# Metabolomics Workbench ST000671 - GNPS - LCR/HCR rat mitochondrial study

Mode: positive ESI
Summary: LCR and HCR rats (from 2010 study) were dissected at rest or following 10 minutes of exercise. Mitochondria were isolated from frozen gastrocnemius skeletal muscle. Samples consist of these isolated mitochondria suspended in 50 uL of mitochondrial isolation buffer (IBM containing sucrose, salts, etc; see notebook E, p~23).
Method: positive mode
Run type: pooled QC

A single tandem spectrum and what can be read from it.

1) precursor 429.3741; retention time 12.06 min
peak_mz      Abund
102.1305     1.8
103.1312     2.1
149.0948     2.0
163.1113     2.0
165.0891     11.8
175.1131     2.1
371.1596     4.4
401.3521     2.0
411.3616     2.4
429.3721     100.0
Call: Ion formula C29H49O2+; adduct and structure open. This scan alone may not settle the call.
